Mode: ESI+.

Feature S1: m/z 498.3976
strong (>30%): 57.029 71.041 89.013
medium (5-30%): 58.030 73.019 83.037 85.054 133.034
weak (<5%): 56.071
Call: Composition C25H56NO8+; not identified further. This scan alone may not settle the call. Some main peaks are unassigned, so the spectrum may be mixed. Observed at 2.5 min.

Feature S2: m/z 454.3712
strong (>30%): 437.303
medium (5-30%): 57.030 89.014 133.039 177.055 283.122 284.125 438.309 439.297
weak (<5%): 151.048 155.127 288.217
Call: Composition C23H52NO7+; not identified further. This scan alone may not settle the call. Some main peaks are unassigned, so the spectrum may be mixed. Observed at 2.5 min.

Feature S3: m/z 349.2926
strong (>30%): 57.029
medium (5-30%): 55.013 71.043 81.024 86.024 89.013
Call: Composition C19H41O5+; not identified further. This scan alone may not settle the call. Some main peaks are unassigned, so the spectrum may be mixed. Observed at 2.5 min.

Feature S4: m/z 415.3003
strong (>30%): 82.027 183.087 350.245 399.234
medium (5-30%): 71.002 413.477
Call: Composition C21H44NaO6+; not identified further. Another ion of the same compound would help confirm this. Observed at 2.5 min.

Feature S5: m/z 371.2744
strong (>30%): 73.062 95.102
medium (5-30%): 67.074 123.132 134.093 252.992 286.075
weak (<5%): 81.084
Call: Composition C19H40NaO5+; not identified further. Another ion of the same compound would help confirm this. Some main peaks are unassigned, so the spectrum may be mixed. Observed at 2.5 min.

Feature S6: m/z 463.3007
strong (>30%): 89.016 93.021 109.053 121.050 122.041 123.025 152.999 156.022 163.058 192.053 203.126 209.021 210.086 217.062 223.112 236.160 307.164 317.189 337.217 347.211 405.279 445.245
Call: Ion formula probably C25H44NaO6+. This scan alone may not settle the call. Observed at 2.6 min.

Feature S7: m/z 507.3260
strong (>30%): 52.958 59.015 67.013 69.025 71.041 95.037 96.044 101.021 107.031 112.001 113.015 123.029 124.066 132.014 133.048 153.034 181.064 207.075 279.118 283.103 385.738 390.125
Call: Ion formula probably C27H48NaO7+. Another ion of the same compound would help confirm this. Some main peaks are unassigned, so the spectrum may be mixed. Observed at 2.6 min.

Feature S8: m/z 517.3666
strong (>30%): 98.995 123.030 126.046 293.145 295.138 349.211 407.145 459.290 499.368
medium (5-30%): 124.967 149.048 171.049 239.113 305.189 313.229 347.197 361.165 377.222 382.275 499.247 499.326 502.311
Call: Ion formula probably C26H54NaO8+. Another ion of the same compound would help confirm this. Observed at 2.6 min.

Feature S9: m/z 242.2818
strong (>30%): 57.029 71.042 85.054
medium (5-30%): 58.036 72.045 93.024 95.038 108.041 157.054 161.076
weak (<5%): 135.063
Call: Ion formula probably C16H36N+. This scan alone may not settle the call. Some main peaks are unassigned, so the spectrum may be mixed. Observed at 2.6 min.

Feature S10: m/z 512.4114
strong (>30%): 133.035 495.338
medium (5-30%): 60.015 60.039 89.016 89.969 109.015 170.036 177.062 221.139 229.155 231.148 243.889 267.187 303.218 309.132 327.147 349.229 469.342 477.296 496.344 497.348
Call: Composition C26H58NO8+; not identified further. This scan alone may not settle the call. Some main peaks are unassigned, so the spectrum may be mixed. Observed at 2.6 min.

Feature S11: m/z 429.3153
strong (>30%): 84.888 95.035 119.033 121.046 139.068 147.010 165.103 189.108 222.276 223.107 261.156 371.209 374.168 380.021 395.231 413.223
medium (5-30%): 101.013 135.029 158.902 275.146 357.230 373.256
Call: Ion formula probably C22H46NaO6+. Another ion of the same compound would help confirm this. Observed at 2.6 min.

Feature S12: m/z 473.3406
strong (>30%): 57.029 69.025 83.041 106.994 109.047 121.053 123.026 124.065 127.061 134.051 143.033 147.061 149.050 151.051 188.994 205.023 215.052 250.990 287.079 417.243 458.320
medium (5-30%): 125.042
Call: Composition C24H50NaO7+; not identified further. Another ion of the same compound would help confirm this. Some main peaks are unassigned, so the spectrum may be mixed. Observed at 2.6 min.

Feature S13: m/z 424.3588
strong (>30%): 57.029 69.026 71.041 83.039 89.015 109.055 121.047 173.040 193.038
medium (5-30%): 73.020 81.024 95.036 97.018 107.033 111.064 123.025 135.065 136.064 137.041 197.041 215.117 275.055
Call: Composition C22H50NO6+; not identified further. This scan alone may not settle the call. Some main peaks are unassigned, so the spectrum may be mixed. Observed at 2.6 min.

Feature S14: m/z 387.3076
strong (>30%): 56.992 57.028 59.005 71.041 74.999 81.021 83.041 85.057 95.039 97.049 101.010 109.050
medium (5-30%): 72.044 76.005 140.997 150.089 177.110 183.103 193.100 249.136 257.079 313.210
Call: Ion formula probably C22H43O5+. This scan alone may not settle the call. Some main peaks are unassigned, so the spectrum may be mixed. Observed at 2.6 min.

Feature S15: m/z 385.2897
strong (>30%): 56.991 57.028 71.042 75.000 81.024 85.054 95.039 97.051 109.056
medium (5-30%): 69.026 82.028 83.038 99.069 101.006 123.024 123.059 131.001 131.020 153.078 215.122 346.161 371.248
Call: Ion formula probably C20H42NaO5+. Another ion of the same compound would help confirm this. Some main peaks are unassigned, so the spectrum may be mixed. Observed at 2.6 min.

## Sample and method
Sample origin: Antarctic bacteria
Acquired on: Agilent QTOF
Study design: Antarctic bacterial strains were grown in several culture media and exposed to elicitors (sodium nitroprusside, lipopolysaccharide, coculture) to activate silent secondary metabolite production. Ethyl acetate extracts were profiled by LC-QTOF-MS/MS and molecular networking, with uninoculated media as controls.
Treatment: sodium nitroprusside (SNP)
Study: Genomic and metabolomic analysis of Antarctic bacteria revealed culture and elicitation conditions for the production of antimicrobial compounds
